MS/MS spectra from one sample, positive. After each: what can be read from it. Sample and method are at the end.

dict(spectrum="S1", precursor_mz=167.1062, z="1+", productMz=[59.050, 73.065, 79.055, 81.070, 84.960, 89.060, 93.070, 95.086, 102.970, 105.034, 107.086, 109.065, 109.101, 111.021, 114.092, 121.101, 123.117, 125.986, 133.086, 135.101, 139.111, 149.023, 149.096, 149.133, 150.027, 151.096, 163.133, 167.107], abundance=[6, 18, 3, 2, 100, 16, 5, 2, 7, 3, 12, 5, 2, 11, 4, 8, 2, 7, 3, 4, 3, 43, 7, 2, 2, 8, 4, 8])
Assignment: Likely formula C10H14O2 ([M+H]+, ion C10H15O2+). Much of the strong signal is not assigned to this ion. It comes off at 8.0 min.

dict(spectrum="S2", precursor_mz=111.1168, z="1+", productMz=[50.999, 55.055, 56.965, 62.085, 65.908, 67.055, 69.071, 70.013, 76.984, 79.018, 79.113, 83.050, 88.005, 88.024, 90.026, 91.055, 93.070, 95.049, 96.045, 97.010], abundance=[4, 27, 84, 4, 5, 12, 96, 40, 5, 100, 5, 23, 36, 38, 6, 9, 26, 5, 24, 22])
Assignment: The ion is C8H15+. A better scan would help confirm this. Much of the strong signal is not assigned to this ion. It comes off at 8.0 min.

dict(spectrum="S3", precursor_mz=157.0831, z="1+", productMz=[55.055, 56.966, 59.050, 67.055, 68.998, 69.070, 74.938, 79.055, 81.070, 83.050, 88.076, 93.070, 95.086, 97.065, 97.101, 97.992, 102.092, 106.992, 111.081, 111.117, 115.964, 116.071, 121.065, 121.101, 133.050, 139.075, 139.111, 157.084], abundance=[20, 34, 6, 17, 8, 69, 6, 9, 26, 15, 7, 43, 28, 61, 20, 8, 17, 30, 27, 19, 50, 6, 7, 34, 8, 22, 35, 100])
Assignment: Best ion formula, uncertain: C6H14NaO3+. A better scan would help confirm this. It comes off at 8.0 min.

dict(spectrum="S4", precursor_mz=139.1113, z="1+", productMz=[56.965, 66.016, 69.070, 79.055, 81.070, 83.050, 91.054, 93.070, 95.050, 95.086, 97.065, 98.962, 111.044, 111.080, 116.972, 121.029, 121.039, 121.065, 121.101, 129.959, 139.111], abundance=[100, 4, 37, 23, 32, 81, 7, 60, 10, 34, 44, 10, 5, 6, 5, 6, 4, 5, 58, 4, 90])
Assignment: The ion is C9H15O+. It comes off at 8.0 min.
Assigned peaks: m/z 69.070 C5H9+ loss of C4H6O; m/z 79.055 C6H7+ loss of C3H8O; m/z 81.070 C6H9+ loss of C3H6O; m/z 83.050 C5H7O+ loss of C4H8; m/z 91.054 C7H7+ loss of C2H8O; m/z 93.070 C7H9+ loss of C2H6O; m/z 95.050 C6H7O+ loss of C3H8; m/z 95.086 C7H11+ loss of C2H4O; m/z 97.065 C6H9O+ loss of C3H6; m/z 111.080 C7H11O+ loss of C2H4; m/z 121.101 C9H13+ loss of H2O; m/z 139.111 C9H15O+ (precursor)

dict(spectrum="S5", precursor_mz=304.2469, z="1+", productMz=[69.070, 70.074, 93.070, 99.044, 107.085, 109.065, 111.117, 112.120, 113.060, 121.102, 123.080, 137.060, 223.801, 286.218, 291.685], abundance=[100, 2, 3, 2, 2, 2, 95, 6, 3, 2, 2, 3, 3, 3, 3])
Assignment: [M+NH4]+ of C16H30O4, probably 2,2,4-Trimethyl-1,3-pentadienol diisobutyrate, CC(C)C(=O)OCC(C)(C)C(OC(=O)C(C)C)C(C)C. Likely class: Carboxylic acids and derivatives. It comes off at 8.0 min.
Assigned peaks: m/z 69.070 C5H9+; m/z 111.117 C8H15+ loss of C8H19NO4
Ranked candidates for C16H30O4 [M+NH4]+: 2,2,4-Trimethyl-1,3-pentadienol diisobutyrate, CC(C)C(=O)OCC(C)(C)C(OC(=O)C(C)C)C(C)C 86%; not listed 14%

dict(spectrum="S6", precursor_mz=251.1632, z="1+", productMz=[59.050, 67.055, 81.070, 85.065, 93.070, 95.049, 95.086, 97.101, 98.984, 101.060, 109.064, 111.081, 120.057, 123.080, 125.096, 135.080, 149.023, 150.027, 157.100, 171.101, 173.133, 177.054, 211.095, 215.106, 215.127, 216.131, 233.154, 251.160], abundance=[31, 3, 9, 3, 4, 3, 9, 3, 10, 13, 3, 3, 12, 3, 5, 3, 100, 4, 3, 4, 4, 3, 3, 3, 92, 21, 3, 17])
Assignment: Best ion formula, uncertain: C15H23O3+. Much of the strong signal is not assigned to this ion. It comes off at 8.0 min.

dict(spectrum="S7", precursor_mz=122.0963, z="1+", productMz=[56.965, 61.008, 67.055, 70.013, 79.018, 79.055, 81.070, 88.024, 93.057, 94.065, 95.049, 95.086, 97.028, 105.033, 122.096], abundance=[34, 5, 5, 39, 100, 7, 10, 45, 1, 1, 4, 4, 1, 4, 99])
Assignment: The ion is C8H12N+. A better scan would help confirm this. Much of the strong signal is not assigned to this ion. It comes off at 8.1 min.

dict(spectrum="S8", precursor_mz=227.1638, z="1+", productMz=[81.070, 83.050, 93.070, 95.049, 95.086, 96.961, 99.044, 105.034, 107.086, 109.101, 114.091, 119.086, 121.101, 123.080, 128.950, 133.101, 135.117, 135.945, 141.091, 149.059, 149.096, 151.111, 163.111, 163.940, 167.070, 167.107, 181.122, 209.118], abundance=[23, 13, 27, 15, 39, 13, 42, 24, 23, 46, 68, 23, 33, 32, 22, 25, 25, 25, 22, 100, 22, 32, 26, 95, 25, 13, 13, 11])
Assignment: Likely formula C13H22O3 ([M+H]+, ion C13H23O3+). It comes off at 8.0 min.
Assigned peaks: m/z 81.070 C6H9+ loss of C7H14O3; m/z 83.050 C5H7O+ loss of C8H16O2; m/z 93.070 C7H9+ loss of C6H14O3; m/z 95.049 C6H7O+ loss of C7H16O2; m/z 95.086 C7H11+ loss of C6H12O3; m/z 99.044 C5H7O2+ loss of C8H16O; m/z 105.034 C7H5O+ loss of C6H18O2; m/z 107.086 C8H11+ loss of C5H12O3; m/z 109.101 C8H13+ loss of C5H10O3; m/z 119.086 C9H11+ loss of C4H12O3; m/z 121.101 C9H13+ loss of C4H10O3; m/z 123.080 C8H11O+ loss of C5H12O2; m/z 133.101 C10H13+ loss of C3H10O3; m/z 135.117 C10H15+ loss of C3H8O3; m/z 141.091 C8H13O2+ loss of C5H10O; m/z 149.096 C10H13O+ loss of C3H10O2; m/z 151.111 C10H15O+ loss of C3H8O2; m/z 163.111 C11H15O+ loss of C2H8O2; m/z 167.107 C10H15O2+ loss of C3H8O; m/z 181.122 C11H17O2+ loss of C2H6O

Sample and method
Organisms in the study include: Bacteria, Fungi
Instrument: Q Exactive Plus
Material: building material coupon swab
Setting: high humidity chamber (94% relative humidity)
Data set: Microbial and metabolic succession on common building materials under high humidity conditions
